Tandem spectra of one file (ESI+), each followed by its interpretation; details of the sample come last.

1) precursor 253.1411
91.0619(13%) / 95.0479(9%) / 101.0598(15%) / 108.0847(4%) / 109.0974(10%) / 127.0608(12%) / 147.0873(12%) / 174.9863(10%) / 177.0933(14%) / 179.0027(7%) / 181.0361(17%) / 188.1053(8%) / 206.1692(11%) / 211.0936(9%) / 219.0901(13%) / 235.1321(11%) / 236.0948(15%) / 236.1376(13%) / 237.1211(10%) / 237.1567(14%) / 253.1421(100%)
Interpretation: Ion formula probably C12H22NaO4+. A better scan would help confirm this. Retention 187 s.

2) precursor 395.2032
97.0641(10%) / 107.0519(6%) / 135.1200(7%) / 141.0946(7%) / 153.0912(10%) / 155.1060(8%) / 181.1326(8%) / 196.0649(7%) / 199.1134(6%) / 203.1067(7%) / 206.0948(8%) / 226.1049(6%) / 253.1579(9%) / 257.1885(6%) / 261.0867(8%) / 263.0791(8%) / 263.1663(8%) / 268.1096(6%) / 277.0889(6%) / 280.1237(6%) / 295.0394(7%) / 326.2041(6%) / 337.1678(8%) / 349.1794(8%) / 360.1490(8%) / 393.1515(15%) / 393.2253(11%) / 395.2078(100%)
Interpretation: Ion formula probably C19H32NaO7+. This ion alone may not settle the call. Retention 188 s.

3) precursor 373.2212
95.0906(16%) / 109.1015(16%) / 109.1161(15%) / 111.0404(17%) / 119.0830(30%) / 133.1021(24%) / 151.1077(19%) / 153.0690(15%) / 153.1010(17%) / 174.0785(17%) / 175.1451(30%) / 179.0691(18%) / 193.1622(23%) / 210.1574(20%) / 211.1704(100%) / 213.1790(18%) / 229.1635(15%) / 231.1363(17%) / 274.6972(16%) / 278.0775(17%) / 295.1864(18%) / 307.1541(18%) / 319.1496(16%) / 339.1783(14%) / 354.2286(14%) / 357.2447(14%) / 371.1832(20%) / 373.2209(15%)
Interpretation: Composition C19H33O7+; not identified further. A better scan would help confirm this. Much of the strong signal is not assigned to this ion. Retention 189 s.

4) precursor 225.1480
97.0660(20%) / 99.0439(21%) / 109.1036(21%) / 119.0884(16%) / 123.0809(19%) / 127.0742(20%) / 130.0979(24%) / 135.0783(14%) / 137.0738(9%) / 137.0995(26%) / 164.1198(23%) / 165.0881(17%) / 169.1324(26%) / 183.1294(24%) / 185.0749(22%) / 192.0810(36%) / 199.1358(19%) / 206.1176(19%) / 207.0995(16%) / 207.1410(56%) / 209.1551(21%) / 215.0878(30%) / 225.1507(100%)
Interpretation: Composition C13H21O3+; not identified further. A better scan would help confirm this. Retention 189 s.

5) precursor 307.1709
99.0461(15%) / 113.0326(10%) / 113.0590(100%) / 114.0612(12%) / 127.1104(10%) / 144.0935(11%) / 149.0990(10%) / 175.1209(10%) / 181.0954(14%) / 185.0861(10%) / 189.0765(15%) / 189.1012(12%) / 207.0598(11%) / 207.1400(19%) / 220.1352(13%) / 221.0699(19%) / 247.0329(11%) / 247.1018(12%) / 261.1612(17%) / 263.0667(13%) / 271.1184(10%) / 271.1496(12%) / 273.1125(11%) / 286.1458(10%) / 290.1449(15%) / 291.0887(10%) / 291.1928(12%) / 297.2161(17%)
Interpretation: Neutral losses: NH3 to 290.1449, 2 H2O to 271.1496. Candidate ion formulas, none certain: C13H27N2O4S+, score 0.09. Retention 192 s.

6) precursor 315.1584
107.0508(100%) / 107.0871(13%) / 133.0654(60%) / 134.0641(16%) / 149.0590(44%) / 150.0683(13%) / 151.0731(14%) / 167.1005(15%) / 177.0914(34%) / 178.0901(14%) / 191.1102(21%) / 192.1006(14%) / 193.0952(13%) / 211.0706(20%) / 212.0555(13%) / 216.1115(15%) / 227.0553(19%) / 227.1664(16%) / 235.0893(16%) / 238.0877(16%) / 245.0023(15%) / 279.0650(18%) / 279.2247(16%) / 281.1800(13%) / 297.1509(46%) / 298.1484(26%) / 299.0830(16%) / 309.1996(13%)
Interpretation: C19H23O4+; most likely C19H22O4 as [M+H]+. No structure assigned. Much of the strong signal is not assigned to this ion. Retention 195 s.

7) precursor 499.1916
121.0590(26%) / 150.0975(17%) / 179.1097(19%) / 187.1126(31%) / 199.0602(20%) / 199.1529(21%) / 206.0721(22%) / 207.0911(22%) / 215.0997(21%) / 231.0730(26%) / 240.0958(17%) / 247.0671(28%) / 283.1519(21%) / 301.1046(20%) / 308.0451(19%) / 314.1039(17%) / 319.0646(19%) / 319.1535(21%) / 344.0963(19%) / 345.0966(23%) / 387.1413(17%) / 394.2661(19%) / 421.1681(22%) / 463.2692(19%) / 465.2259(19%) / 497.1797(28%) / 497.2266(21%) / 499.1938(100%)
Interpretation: Ion formula probably C25H32NaO9+. This ion alone may not settle the call. Retention 195 s.

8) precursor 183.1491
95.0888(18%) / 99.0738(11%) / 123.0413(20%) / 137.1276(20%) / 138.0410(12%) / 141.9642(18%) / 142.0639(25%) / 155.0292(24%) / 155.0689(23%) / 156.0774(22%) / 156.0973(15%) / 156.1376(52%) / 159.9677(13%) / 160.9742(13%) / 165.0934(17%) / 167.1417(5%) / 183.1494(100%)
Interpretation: Composition C10H19N2O+; not identified further. A better scan would help confirm this. Much of the strong signal is not assigned to this ion. Retention 195 s.

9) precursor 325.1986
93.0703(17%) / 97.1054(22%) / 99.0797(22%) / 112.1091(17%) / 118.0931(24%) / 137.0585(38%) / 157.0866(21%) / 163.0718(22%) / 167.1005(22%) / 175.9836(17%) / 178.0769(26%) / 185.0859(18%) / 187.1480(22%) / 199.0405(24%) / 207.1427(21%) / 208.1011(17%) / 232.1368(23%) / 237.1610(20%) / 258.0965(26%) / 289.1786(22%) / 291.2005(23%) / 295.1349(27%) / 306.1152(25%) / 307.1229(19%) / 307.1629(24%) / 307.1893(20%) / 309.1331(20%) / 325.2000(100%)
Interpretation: Ion formula probably C18H29O5+. The call may need more than this one scan. Much of the strong signal is not assigned to this ion. Retention 196 s.

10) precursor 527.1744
127.0418(2%) / 153.0548(3%) / 155.0667(3%) / 161.0955(2%) / 181.0504(100%) = C9H9O4+ / 182.0535(11%) / 185.0816(19%) = C9H13O4+ / 199.0578(10%) / 200.0648(3%) / 207.1037(3%) / 227.0977(3%) / 233.0814(2%) / 237.0936(2%) / 241.0658(2%) / 283.0782(3%) / 319.1528(2%) / 325.0896(11%) = C15H17O8+ / 326.0978(2%) / 343.1026(14%) = C15H19O9+ / 344.1083(5%)
Interpretation: [M+H]+ of C24H30O13; a weak lead is COc1cc(C(=O)OCC2OC(Oc3cc(OC)c(OC)c(OC)c3)C(O)C(O)C2O)cc(OC)c1O or something close to it. Likely class: Tannins. Retention 197 s.
Chance of each structure for C24H30O13 [M+H]+: COc1cc(C(=O)OCC2OC(Oc3cc(OC)c(OC)c(OC)c3)C(O)C(O)C2O)cc(OC)c1O (12%); COc1cc(OC)c(OC2OC(COC(=O)c3cc(OC)c(O)c(OC)c3)C(O)C(O)C2O)c(OC)c1 (in silico) (4%); other (84%)

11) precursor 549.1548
113.9660(16%) / 157.0467(11%) = C5H10NaO4+ / 160.9944(12%) = CH5O9+ / 184.1119(12%) / 207.0653(10%) / 216.9936(10%) = C5H6NaO8+ / 221.0460(13%) = C11H9O5+ / 247.1705(11%) = C16H23O2+ / 257.0641(15%) / 263.1246(10%) = C13H20NaO4+ / 296.1559(11%) / 303.1573(10%) / 336.1633(13%) / 337.1076(41%) / 337.1613(13%) / 338.1075(20%) / 339.1530(14%) = C19H24NaO4+ / 362.1097(14%) / 367.2132(10%) / 390.2824(12%) / 398.9380(13%) / 443.0866(12%) = C18H19O13+ / 443.2152(12%) / 489.1858(11%) / 526.9849(14%) / 540.1733(13%) / 546.6633(16%) / 549.1578(100%) = precursor
Interpretation: C24H30NaO13+; most likely C24H30O13 as [M+Na]+. No structure assigned. This ion alone may not settle the call. Retention 197 s.

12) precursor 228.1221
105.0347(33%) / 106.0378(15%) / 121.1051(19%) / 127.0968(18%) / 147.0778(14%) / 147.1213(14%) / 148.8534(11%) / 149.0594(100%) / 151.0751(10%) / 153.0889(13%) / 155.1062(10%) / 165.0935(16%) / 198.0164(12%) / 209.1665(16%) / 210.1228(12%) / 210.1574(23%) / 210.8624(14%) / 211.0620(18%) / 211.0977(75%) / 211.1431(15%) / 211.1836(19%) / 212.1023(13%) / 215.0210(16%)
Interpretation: Ion formula probably C11H18NO4+. Retention 198 s.

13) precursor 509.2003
124.0485(10%) / 143.0221(10%) / 166.0775(9%) / 179.0376(11%) / 181.0495(100%) = C9H9O4+ / 181.0765(16%) / 182.1113(14%) / 192.0730(10%) / 199.0626(20%) / 233.0663(10%) = C9H13O7+ / 245.1334(10%) = C19H17+ / 282.1442(10%) / 283.0850(16%) / 285.1527(12%) = C11H25O8+ / 297.1648(16%) = C23H21+ / 299.1485(11%) = C15H23O6+ / 303.0291(9%) / 325.1049(12%) / 343.1018(23%) = C15H19O9+ / 351.6551(13%) / 390.1409(14%) / 415.1331(10%) / 444.1017(11%) / 454.9019(10%) / 489.2003(10%) / 493.2864(10%) / 506.2505(11%) / 507.2644(10%)
Interpretation: Ion formula probably C25H33O11+. A better scan would help confirm this. Retention 198 s.

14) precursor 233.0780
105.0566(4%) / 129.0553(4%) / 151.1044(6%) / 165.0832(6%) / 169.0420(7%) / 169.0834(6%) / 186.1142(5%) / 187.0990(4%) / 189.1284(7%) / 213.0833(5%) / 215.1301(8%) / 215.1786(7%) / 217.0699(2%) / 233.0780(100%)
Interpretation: Ion formula probably C11H14NaO4+. This ion alone may not settle the call. Retention 199 s.

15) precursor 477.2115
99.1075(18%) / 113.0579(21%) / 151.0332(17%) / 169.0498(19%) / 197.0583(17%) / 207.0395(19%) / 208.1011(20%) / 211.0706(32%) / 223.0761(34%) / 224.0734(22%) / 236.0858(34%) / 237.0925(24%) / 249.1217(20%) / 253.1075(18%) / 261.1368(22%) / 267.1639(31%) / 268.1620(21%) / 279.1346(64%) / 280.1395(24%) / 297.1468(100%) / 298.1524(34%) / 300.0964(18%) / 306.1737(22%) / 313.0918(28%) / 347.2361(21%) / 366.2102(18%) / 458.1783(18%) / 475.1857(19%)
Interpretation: Ion formula probably C25H33O9+. A better scan would help confirm this. Much of the strong signal is not assigned to this ion. Retention 200 s.

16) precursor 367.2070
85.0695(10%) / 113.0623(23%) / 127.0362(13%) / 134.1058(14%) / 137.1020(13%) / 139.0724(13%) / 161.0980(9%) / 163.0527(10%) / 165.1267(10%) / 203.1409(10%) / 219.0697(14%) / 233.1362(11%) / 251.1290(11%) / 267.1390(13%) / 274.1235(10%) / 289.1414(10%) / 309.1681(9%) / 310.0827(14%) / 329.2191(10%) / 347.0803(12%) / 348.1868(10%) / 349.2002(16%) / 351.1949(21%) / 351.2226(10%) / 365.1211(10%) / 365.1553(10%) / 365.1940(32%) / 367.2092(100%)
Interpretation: Ion formula probably C18H32NaO6+. This ion alone may not settle the call. Retention 200 s.

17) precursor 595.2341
151.0401(100%) = C8H7O3+ / 152.0472(42%) / 169.0518(45%) / 173.1369(15%) / 228.0860(16%) / 232.0854(18%) / 235.1323(19%) = C14H19O3+ / 247.1310(17%) = C15H19O3+ / 251.1408(17%) = C18H19O+ / 265.1451(36%) = C15H21O4+ / 267.0871(18%) = C13H15O6+ / 271.1414(19%) = C10H23O8+ / 285.1664(14%) = C22H21+ / 295.0793(31%) = C14H15O7+ / 296.0568(13%) / 313.0901(31%) = C14H17O8+ / 313.1555(14%) = C23H21O+ / 314.1466(15%) / 325.0798(14%) = C11H17O11+ / 336.1836(21%) / 365.2774(21%) / 367.2065(14%) = C27H27O+ / 379.0692(14%) = C17H15O10+ / 418.1496(14%) / 548.1222(24%) / 551.1851(14%) / 572.5158(14%) / 593.3082(14%)
Interpretation: Ion formula probably C29H39O13+. A better scan would help confirm this. Retention 203 s.
Chance of each structure for C29H38O13 [M+H]+: COc1cc(C(=O)OCC2OC(OC3CC4(C)COC(C)(C3)C4(O)C=CC(C)=CC(=O)O)C(O)C(O)C2O)ccc1O (23%); other (77%)

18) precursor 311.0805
101.0619(1%) / 108.0410(5%) / 113.0706(2%) = C5H9N2O+ / 127.0766(1%) = C7H11O2+ / 141.0521(2%) / 155.0689(2%) / 156.0116(10%) = C6H6NO2S+ from *S(=O)(=O)c1ccc(N)cc1 / 156.0778(19%) = C6H10N3O2+ from *Nc1cc(OC)nc(OC)n1 / 157.0093(2%) / 157.0803(2%) / 158.0866(2%) / 172.1189(2%) / 174.0577(2%) = C7H12NO2S+ / 211.8148(2%) / 218.0230(7%) = C6H8N3O4S+ from *S(=O)(=O)Nc1cc(OC)nc(OC)n1 / 230.0803(3%) / 232.0943(2%) / 233.1148(2%) / 234.0736(2%) / 236.0276(2%) / 240.1606(2%) / 245.1044(6%) = C12H13N4O2+ loss of H2O2S / 246.1025(3%) / 247.1360(1%) / 276.2080(2%) / 279.1415(2%) / 293.1204(2%) / 311.0816(100%) = precursor
Interpretation: [M+H]+ of C12H14N4O4S, probably Sulfadimethoxine, COc1cc(NS(=O)(=O)c2ccc(N)cc2)nc(OC)n1. Likely class: Benzene and substituted derivatives. Retention 206 s.
Chance of each structure for C12H14N4O4S [M+H]+: Sulfadimethoxine, COc1cc(NS(=O)(=O)c2ccc(N)cc2)nc(OC)n1 (74%); sulphamoprine, COc1cc(OC)nc(NS(=O)(=O)c2ccc(N)cc2)n1 (14%); Sulfadoxine, COc1ncnc(NS(=O)(=O)c2ccc(N)cc2)c1OC (7%); other (5%)

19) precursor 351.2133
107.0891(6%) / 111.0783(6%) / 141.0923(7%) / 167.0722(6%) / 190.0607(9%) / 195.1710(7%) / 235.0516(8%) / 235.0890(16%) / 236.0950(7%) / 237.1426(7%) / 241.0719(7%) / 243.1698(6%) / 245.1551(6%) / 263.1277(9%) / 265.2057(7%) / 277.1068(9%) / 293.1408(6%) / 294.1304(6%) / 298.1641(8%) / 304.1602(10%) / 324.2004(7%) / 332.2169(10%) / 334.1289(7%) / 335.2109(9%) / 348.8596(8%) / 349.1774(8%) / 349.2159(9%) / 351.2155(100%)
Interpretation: Ion formula probably C20H31O5+. A better scan would help confirm this. Retention 206 s.

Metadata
Mass spectrometer: maXis
Method: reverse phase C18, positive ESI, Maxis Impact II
Run type: blank
Title: Lululemon clothes study
Tags: clothes, beauty
MassIVE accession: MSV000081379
